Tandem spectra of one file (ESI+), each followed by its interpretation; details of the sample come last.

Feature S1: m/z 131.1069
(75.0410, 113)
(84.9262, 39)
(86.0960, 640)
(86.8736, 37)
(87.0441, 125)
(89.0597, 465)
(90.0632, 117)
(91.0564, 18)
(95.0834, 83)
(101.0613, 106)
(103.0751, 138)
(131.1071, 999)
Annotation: Neutral losses: C2H4 to 103.0751, C3H6 to 89.0597. Small ions: 89.0597 C4H9O2+, 87.0441 C4H7O2+. Possible markers: 89.0597 (polyethylene glycol unit). No formula scored well. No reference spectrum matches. Retention 4.1 min.

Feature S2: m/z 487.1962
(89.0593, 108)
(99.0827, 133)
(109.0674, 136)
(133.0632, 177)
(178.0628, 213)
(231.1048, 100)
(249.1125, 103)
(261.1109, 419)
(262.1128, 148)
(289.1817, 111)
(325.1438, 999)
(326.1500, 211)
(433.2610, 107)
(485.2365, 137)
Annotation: Neutral losses: C6H10O5 to 325.1438. Small ions: 89.0593 C4H9O2+. No formula scored well. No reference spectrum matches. Retention 4.1 min.

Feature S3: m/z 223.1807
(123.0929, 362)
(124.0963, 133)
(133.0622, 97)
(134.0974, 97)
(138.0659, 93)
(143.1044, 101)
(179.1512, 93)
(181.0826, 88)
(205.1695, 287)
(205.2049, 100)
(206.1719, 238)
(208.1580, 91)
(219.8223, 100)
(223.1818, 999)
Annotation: Ion C13H23N2O+, likely [M+H]+ of C13H22N2O; structure open. Retention 4.3 min.

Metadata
Organism: Homo sapiens
Acquired on: maXis
Study design: Skin and surface swab metabolomics of surfers sampled, covering body sites and the surfboard. The design compares body site and surfboard across volunteers.
Preparation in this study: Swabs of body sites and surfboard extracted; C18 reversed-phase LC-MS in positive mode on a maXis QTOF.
Method: C18 reversed phase, positive mode, maXis
Material: skin swab: Ear
Project: Surferbiome Ireland
